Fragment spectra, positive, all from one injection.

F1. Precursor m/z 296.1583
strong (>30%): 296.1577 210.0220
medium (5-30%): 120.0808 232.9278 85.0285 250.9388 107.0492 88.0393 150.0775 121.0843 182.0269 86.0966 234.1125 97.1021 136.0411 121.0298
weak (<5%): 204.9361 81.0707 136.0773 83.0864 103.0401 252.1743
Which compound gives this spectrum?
Best ion formula, uncertain: C12H23N3NaO4+. Another ion of the same compound would help confirm this. It comes off at 96 s.

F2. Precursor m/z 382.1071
strong (>30%): 164.0166 [C8H6NOS+] 236.0377 [C11H10NO3S+ (loss of C5H10N2O3)]
medium (5-30%): 176.0707 [C10H10NO2+] 84.0445 [C4H6NO+] 190.0322 [C10H8NOS+ (loss of C6H12N2O5)] 253.0640 [C11H13N2O3S+ (loss of C5H7NO3)] 130.0500 [C5H8NO3+] 319.0744 [C15H15N2O4S+ (loss of CH5NO2)] 382.1076 [precursor] 165.0201 222.0764 [C11H12NO4+ (loss of C5H8N2O2S)] 340.1306 237.0412 130.0668
weak (<5%): 120.0809 [C8H10N+] 85.0287 110.0726 86.0965 273.0689 365.0876
What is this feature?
Best ion formula, uncertain: C16H20N3O6S+. It comes off at 107 s.

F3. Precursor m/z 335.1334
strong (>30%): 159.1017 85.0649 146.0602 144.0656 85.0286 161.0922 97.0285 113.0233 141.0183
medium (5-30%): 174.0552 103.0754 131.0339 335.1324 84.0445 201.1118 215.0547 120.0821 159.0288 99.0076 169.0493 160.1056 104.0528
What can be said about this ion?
Tentative formulas, best first: C15H19N4O5+ (94% of fragment height). Precursor loses C6H8O6 to 159.1017. Low-mass fragments fit 161.0922 C6H13N2O3+, 144.0656 C6H10NO3+, 113.0233 C5H5O3+, 99.0076 C4H3O3+, 85.0286 C4H5O2+, 84.0445 C4H6NO+. Commonly read as 84.0445 (glutamate or glutamine fragment), though other structures fit. It comes off at 101 s.

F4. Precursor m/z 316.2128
strong (>30%): 102.0914 [C5H12NO+] 173.1285 316.2114 [precursor] 159.1129 86.0965 [C5H12N+]
medium (5-30%): 123.1168 [C9H15+ (loss of C7H15NO5)] 201.1233 130.0864 [C6H12NO2+ (loss of C10H18O3)] 187.1077 87.0554 116.0705 [C5H10NO2+] 128.1072 [C7H14NO+ (loss of C9H16O4)] 103.0946 81.0701 [C6H9+]
weak (<5%): 115.0389 [C5H7O3+] 187.1442 84.0809 124.1203 118.0864 114.0917
Best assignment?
Best ion formula, uncertain: C16H30NO5+. It comes off at 107 s.
Candidates for C16H29NO5 [M+H]+, with the chance of each: 0.24 COC(=O)CCC(=O)OCCN1C(C)(C)CC(O)CC1(C)C | 0.05 CC1(C)CC(OC(=O)CCCC(=O)O)CC(C)(C)N1CCO (in silico) | 0.04 C=C(CC(=O)OC)OOCCN1C(C)(C)CC(O)CC1(C)C | 0.67 none of these

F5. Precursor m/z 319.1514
strong (>30%): 277.1291 [C13H17N4O3+ (loss of CH2N2)] 319.1512 [precursor] 302.1239 [C14H16N5O3+ (loss of NH3)]
medium (5-30%): 259.1187 [C13H15N4O2+ (loss of CH4N2O)] 278.1320 303.1268 231.0764 [C12H11N2O3+ (loss of C2H8N4)] 187.1440 233.1397 [C12H17N4O+ (loss of C2H2N2O2)]
weak (<5%): 284.1131 [C14H14N5O2+ (loss of H2O + NH3)] 86.0965 [C5H12N+] 132.0444 [C8H6NO+ (loss of C6H13N5O2)] 260.1231
Identity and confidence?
Best ion formula, uncertain: C14H19N6O3+. This scan alone may not settle the call. It comes off at 102 s.

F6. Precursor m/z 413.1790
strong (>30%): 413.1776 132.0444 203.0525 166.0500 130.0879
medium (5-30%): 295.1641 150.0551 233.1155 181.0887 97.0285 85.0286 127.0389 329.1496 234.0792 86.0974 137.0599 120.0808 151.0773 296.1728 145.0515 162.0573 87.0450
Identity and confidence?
Precursor loses C6H12O6 to 233.1155. Low-mass fragments fit 120.0808 C8H10N+, 87.0450 C4H7O2+, 86.0974 C5H12N+, 85.0286 C4H5O2+. It comes off at 108 s.

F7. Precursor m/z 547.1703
strong (>30%): 196.0427 [C9H10NO2S+] 191.0484
medium (5-30%): 198.0220 [C8H8NO3S+] 210.0220 [C9H8NO3S+] 313.0846 [C13H17N2O5S+] 251.0483 144.0656 [C6H10NO3+] 90.0550 [C3H8NO2+] 233.0591 231.0435 138.0550 [C7H8NO2+] 197.0453 193.0639 166.0499 [C8H8NO3+] 426.0963 [C17H20N3O8S+ (loss of C4H11NO3)] 170.0269 [C7H8NO2S+] 92.0165 [C2H6NOS+] 302.0799 234.0220 [C11H8NO3S+] 112.0393 [C5H6NO2+] 252.0306 368.0922
Annotation?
Best ion formula, uncertain: C21H31N4O11S+. It comes off at 103 s.

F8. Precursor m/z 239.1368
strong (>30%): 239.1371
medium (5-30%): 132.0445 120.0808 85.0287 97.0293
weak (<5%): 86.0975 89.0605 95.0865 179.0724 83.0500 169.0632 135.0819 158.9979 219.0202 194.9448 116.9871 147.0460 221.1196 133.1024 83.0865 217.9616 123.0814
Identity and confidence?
Composition C10H20N2NaO3+; not identified further. Another ion of the same compound would help confirm this. It comes off at 107 s.

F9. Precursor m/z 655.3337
strong (>30%): 655.3339 [precursor] 265.0857 [C17H13O3+]
medium (5-30%): 155.1180 [C8H15N2O+] 493.2810 [C28H37N4O4+ (loss of C6H10O5)] 119.0492 [C8H7O+] 266.0888 464.2542 [C27H34N3O4+ (loss of C7H13NO5)] 229.2024 [C11H25N4O+] 120.0574 [C8H8O+•] 251.0702 [C16H11O3+] 494.2847 112.1121 [C7H14N+] 129.1386 [C7H17N2+] 322.1427 [C20H20NO3+]
weak (<5%): 100.0757 [C5H10NO+] 626.3071 [C33H44N3O9+ (loss of CH3N)] 419.1967 [C25H27N2O4+] 253.0860 [C16H13O3+] 465.2577 98.0965 [C6H12N+] 84.0809 [C5H10N+] 212.1763 [C11H22N3O+]
Annotation?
Ion C34H47N4O9+, likely [M+H]+ of C34H46N4O9; structure open. It comes off at 104 s.

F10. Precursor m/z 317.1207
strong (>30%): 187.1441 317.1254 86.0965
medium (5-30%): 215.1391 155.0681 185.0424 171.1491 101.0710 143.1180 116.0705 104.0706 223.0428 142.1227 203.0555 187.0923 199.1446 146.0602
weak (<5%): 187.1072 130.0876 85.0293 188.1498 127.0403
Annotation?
Precursor loses C6H10O5 to 155.0681. Low-mass fragments fit 116.0705 C5H10NO2+, 104.0706 C4H10NO2+, 101.0710 C4H9N2O+, 86.0965 C5H12N+. Commonly read as 86.0965 (leucine or isoleucine immonium), though other structures fit. It comes off at 95 s.

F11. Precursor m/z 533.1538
strong (>30%): 196.0426 [C9H10NO2S+] 177.0328 210.0219 [C9H8NO3S+] 198.0219 [C8H8NO3S+] 251.0481
medium (5-30%): 179.0484 299.0688 [C12H15N2O5S+] 162.0573 166.0498 [C8H8NO3+] 130.0499 [C5H8NO3+] 208.0604 [C10H10NO4+] 231.0431 162.0221 [C5H8NO3S+] 354.0749 [C14H16N3O6S+ (loss of C6H13NO5)] 138.0550 [C7H8NO2+] 337.0483 [C14H13N2O6S+ (loss of C6H16N2O5)] 458.1225 [C18H24N3O9S+ (loss of C2H5NO2)] 233.0590 197.0460 170.0271 [C7H8NO2S+] 426.0977 [C17H20N3O8S+ (loss of C3H9NO3)] 190.0497 [C10H8NO3+]
What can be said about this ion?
Ion C20H29N4O11S+, likely [M+H]+ of C20H28N4O11S; structure open. Likely class: Carboxylic acids and derivatives. It comes off at 102 s.

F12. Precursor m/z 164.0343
strong (>30%): 164.0343 [precursor] 80.0497 [C5H6N+ (loss of C3O3)] 136.0393 [C7H6NO2+ (loss of CO)]
medium (5-30%): 147.0441 123.0440 120.0444 [C7H6NO+ (loss of CO2)] 148.0391 108.0444 [C6H6NO+ (loss of C2O2)] 139.9821 95.0492 141.9785 119.0491 116.9662
weak (<5%): 120.0809 81.0530 137.0429 110.0601 111.0440 140.9820 138.0549 122.0601 151.0264
Best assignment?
Best ion formula, uncertain: C8H6NO3+. This scan alone may not settle the call. It comes off at 104 s.

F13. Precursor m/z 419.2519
strong (>30%): 159.1129 [C7H15N2O2+] 187.1077 [C8H15N2O3+] 134.0812 [C5H12NO3+] 233.1497 [C10H21N2O4+ (loss of C8H14N2O3)]
medium (5-30%): 86.0974 [C5H12N+] 215.1425 [C15H19O+] 107.0503 171.0676 286.1763 [C13H24N3O4+ (loss of C5H11NO3)] 209.0843 [C14H11NO+•] 139.0389 [C7H7O3+] 116.0721 144.0657 [C6H10NO3+] 188.1142 85.0285 [C4H5O2+] 127.0405 84.0452 [C4H6NO+] 162.0242 234.1561 160.1183 114.0926 357.1597
Identity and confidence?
Best ion formula, uncertain: C18H35N4O7+. It comes off at 97 s.

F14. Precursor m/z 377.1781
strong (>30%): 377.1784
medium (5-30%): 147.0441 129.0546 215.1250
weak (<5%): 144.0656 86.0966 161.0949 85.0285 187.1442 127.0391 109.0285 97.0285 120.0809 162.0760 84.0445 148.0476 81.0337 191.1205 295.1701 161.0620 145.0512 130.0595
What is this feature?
Precursor loses C6H10O5 to 215.1250. Low-mass fragments fit 144.0656 C6H10NO3+, 120.0809 C8H10N+, 86.0966 C5H12N+, 85.0285 C4H5O2+, 84.0445 C4H6NO+, 81.0337 C5H5O+. Commonly read as 86.0966 (leucine or isoleucine immonium), though other structures fit. It comes off at 105 s.

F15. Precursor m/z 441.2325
strong (>30%): 441.2324 [precursor]
medium (5-30%): 411.2214 [C17H32N4NaO6+ (loss of CH2O)] 140.0683 [C5H11NNaO2+] 166.0146
weak (<5%): 164.0191 [C4H6NO6+] 354.2006 423.2216 [C18H32N4NaO6+ (loss of H2O)] 367.1951 [C15H28N4NaO5+ (loss of C3H6O2)] 393.2105 [C17H30N4NaO5+ (loss of CH4O2)] 412.2250 169.1336 [C9H17N2O+] 397.2132 280.1670 197.1315 [C15H17+] 177.0565 [C13H7N+•] 165.0210 300.1924 86.0972 [C5H12N+] 109.0293 [C6H5O2+] 255.1351 85.0291 [C4H5O2+] 213.1260
What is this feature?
Best ion formula, uncertain: C18H34N4NaO7+. Another ion of the same compound would help confirm this. It comes off at 97 s.

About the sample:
Organism or sample type: Zea mays
Instrument: Q-Exactive
Preparation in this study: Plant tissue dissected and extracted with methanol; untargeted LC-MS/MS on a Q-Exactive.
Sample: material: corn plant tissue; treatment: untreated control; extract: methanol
Dataset: Corn-Bacillus Interaction V
